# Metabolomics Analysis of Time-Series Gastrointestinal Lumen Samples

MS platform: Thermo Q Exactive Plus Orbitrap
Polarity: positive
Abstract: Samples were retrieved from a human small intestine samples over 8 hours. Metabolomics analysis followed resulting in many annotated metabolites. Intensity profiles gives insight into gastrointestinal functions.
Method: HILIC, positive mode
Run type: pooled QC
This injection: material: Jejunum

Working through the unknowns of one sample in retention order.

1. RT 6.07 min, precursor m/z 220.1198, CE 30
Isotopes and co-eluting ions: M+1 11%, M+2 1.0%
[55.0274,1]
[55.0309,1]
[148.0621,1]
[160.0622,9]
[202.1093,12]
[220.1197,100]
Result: Mass differences fit H2O to 202.1093. Tentatively Zeatin, CC(=CCNc1nc[nH]c2ncnc1-2)CO or a related isomer (C10H13N5O, [M+H]+). Likely class: Imidazopyrimidines. (p = 0.52).
Possible structures for C10H13N5O [M+H]+ (probability): Zeatin, CC(=CCNc1nc[nH]c2ncnc1-2)CO 47%; CC1(CCc2nc(N)c3[nH]cnc3n2)CO1 (in silico) 3%; something else 50%

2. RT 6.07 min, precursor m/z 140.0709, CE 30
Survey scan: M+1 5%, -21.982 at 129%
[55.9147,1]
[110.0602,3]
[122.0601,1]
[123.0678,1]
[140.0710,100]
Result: Mass differences fit H2O to 122.0601, CH2O to 110.0602. Main product ions: 122.0601 C7H8NO+, 110.0602 C6H8NO+. C7H10NO2+; most likely C7H9NO2 as [M+H]+. No structure assigned. Likely class: Pyridines and derivatives. (p = 0.82)

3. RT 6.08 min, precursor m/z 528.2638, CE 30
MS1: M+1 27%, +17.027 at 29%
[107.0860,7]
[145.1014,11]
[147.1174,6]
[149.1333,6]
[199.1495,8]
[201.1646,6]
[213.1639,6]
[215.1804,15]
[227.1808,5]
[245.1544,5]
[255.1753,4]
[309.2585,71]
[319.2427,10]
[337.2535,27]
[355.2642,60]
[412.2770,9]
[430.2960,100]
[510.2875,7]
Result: C26H42NO8S+; most likely C26H41NO8S as [M+H]+. No structure assigned. Likely class: Steroids and steroid derivatives. (p = 0.81).
Possible structures for C26H41NO8S [M+H]+ (probability): CC(CCC(=O)NCC(=O)O)C1CCC2C3CCC4CC(OS(=O)(=O)O)CCC4(C)C3CC(=O)C12C (in silico) 12%; something else 88%

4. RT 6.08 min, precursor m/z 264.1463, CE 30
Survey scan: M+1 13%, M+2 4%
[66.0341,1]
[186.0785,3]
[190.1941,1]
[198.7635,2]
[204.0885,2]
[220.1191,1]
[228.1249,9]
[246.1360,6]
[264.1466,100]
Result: Mass differences fit H2O to 246.1360, 2 H2O to 228.1249. Small ions: 66.0341 C4H4N+.

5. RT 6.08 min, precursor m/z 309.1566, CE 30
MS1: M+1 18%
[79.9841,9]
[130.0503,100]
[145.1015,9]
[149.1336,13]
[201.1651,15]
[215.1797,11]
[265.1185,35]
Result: Tentative composition C14H21N4O4+. Another ion of the same compound would help confirm this. (p = 0.67)

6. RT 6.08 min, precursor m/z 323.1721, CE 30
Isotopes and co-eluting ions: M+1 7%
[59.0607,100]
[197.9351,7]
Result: Tentative composition C15H23N4O4+. Another ion of the same compound would help confirm this. (p = 0.81)

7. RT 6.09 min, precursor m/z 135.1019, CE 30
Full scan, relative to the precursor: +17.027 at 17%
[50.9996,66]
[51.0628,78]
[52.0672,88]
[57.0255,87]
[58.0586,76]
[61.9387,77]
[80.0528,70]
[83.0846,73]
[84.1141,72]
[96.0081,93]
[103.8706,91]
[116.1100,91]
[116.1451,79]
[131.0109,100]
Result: Tentative composition C6H15O3+. This scan alone may not settle the call. Much of the strong signal is not assigned to this ion.

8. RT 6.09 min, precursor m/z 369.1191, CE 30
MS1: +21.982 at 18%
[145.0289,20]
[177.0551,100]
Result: Likely 3-O-Feruloylquinic acid, COc1cc(C=CC(=O)OC2CC(O)(C(=O)O)CC(O)C2O)ccc1O or a close isomer (C17H20O9, [M+H]+). (p = 0.82).
Possible structures for C17H20O9 [M+H]+ (probability): 3-O-Feruloylquinic acid, COc1cc(C=CC(=O)OC2CC(O)(C(=O)O)CC(O)C2O)ccc1O 21%; something else 79%

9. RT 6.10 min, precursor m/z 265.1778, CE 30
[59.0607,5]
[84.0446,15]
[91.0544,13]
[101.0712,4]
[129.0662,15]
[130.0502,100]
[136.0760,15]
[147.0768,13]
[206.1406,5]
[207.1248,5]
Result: Tentative composition C12H21N6O+. Another ion of the same compound would help confirm this. Much of the strong signal is not assigned to this ion. The spectrum may be mixed.

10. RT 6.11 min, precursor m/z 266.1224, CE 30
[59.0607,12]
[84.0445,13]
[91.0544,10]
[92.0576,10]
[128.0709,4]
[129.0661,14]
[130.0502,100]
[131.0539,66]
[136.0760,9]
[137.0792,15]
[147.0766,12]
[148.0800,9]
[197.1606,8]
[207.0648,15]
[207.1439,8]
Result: Mass differences fit C5H7NO3 to 137.0792. Likely Phenylacetylglutamine, NC(=O)CCC(NC(=O)Cc1ccccc1)C(=O)O (C13H16N2O4, [M+H]+). Likely class: Carboxylic acids and derivatives. The selected precursor is its M+1 isotope peak. (p = 0.77)

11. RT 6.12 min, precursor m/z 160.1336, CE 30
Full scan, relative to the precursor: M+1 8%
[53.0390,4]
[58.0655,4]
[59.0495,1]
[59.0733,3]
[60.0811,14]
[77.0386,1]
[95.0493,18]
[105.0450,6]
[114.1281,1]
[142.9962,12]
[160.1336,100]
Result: Ion formula C8H18NO2+; adduct and structure open.

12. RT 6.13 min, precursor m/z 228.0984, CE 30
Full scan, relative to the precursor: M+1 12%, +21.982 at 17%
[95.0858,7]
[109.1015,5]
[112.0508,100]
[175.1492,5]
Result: Fragment formulas: 112.0508 C4H6N3O+, 109.1015 C8H13+, 95.0858 C7H11+. Likely Deoxycytidine, N=c1ccn(C2CC(O)C(CO)O2)c(O)n1 (C9H13N3O4, [M+H]+). Likely class: Pyrimidine nucleosides. (p = 0.81).
Possible structures for C9H13N3O4 [M+H]+ (probability): Deoxycytidine, N=c1ccn(C2CC(O)C(CO)O2)c(O)n1 81%; something else 19%

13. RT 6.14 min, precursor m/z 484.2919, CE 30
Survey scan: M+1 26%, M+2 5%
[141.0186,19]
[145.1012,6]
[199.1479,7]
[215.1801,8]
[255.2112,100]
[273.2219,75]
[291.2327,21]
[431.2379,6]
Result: Likely Androsterone glucuronide, CC12CCC3C(CCC4CC(OC5OC(C(=O)O)C(O)C(O)C5O)CCC43C)C1CCC2=O or a close isomer (C25H38O8, [M+NH4]+). Likely class: Steroids and steroid derivatives. (p = 0.74).
Possible structures for C25H38O8 [M+NH4]+ (probability): Androsterone glucuronide, CC12CCC3C(CCC4CC(OC5OC(C(=O)O)C(O)C(O)C5O)CCC43C)C1CCC2=O 74%; 5alpha-dihydrotestosterone 17-O-(beta-glucuronate), CC12CCC(=O)CC1CCC1C2CCC2(C)C(OC3OC(C(=O)O)C(O)C(O)C3O)CCC12 5%; something else 21%

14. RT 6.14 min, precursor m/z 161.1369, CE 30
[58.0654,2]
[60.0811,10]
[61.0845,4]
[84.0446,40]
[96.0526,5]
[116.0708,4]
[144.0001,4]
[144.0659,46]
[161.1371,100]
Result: Ion formula C8H18NO2+; adduct and structure open. The selected precursor is its M+1 isotope peak.

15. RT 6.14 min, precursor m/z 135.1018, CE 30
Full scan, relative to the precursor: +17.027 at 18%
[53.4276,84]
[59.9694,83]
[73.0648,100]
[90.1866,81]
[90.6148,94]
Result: Ion formula C6H15O3+; adduct and structure open. This scan alone may not settle the call. Much of the strong signal is not assigned to this ion.

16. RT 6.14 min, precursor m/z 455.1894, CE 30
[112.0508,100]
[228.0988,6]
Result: Likely Deoxycytidine, N=c1ccn(C2CC(O)C(CO)O2)c(O)n1 (C9H13N3O4, [2M+H]+). Another ion of the same compound would help confirm this. (p = 0.74)

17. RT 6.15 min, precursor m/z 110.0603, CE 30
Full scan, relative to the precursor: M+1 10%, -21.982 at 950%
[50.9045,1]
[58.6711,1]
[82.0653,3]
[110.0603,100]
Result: Mass differences fit CO to 82.0653. C6H8NO+; most likely C6H7NO as [M+H]+. No structure assigned. This scan alone may not settle the call. (p = 0.80).
Possible structures for C6H7NO [M+H]+ (probability): Cn1cccc1C=O 38%; 3-Hydroxy-2-methylpyridine, Cc1ncccc1O 6%; 6-Methyl-3-hydroxypyridine, Cc1ccc(O)cn1 4%; something else 52%

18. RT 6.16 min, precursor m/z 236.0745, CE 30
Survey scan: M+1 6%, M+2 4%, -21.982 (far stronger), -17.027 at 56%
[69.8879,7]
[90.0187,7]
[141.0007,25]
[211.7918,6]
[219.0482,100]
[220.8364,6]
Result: Mass differences fit NH3 to 219.0482. Peaks explained: 219.0482 C12H11O2S+, 141.0007 C6H5O2S+. Tentative composition C12H14NO2S+. (p = 0.77)

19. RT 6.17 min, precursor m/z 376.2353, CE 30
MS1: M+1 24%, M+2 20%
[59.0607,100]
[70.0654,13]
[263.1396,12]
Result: Small ions: 70.0654 C4H8N+, 59.0607 C2H7N2+. Formula candidates: C19H30N5O3+ (91% of fragment height). The first would be C19H29N5O3 as [M+H]+.

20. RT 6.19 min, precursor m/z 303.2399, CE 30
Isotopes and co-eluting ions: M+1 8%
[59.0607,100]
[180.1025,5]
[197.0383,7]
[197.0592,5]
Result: Small ions: 59.0607 C2H7N2+. Formula candidates: C14H31N4O3+ (49% of fragment height).

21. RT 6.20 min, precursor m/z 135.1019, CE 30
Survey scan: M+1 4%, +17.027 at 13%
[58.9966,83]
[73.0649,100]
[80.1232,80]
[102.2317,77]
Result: Ion formula C6H15O3+; adduct and structure open. This scan alone may not settle the call. Much of the strong signal is not assigned to this ion.

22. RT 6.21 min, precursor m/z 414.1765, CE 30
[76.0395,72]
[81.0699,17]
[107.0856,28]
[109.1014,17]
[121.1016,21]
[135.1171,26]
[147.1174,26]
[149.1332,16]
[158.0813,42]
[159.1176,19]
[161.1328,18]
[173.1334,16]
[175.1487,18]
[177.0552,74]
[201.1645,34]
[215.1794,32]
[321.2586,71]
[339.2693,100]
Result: Tentative composition C19H28NO9+. This scan alone may not settle the call. (p = 0.78) The spectrum may be mixed.

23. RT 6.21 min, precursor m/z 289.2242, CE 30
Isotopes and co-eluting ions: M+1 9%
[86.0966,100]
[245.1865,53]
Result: Fragment formulas: 245.1865 C12H25N2O3+, 86.0966 C5H12N+. Tentative composition C13H29N4O3+. Likely class: Carboxylic acids and derivatives. (p = 0.54)

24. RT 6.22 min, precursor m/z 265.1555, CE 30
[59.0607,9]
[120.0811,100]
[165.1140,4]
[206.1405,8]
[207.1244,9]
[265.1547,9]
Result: Fragments: 120.0811 C8H10N+, 59.0607 C2H7N2+. Likely Phenylalanylvaline, CC(C)C(NC(=O)C(N)Cc1ccccc1)C(=O)O or a close isomer (C14H20N2O3, [M+H]+). Likely class: Carboxylic acids and derivatives. (p = 0.78) The spectrum may be mixed.
Possible structures for C14H20N2O3 [M+H]+ (probability): Phenylalanylvaline, CC(C)C(NC(=O)C(N)Cc1ccccc1)C(=O)O 78%; something else 22%

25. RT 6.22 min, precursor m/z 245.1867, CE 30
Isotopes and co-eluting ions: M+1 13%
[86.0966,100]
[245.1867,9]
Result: Tentatively H-Leu-Ile-OH, CCC(C)C(NC(=O)C(N)CC(C)C)C(=O)O or a related isomer (C12H24N2O3, [M+H]+). Likely class: Carboxylic acids and derivatives. (p = 0.52).
Possible structures for C12H24N2O3 [M+H]+ (probability): Isoleucylisoleucine, CCC(C)C(N)C(=O)NC(C(=O)O)C(C)CC 6%; Leucylleucine, CC(C)CC(N)C(=O)NC(CC(C)C)C(=O)O 5%; H-Leu-Ile-OH, CCC(C)C(NC(=O)C(N)CC(C)C)C(=O)O 5%; H-Ile-Leu-OH, CCC(C)C(N)C(=O)NC(CC(C)C)C(=O)O 4%; something else 80%
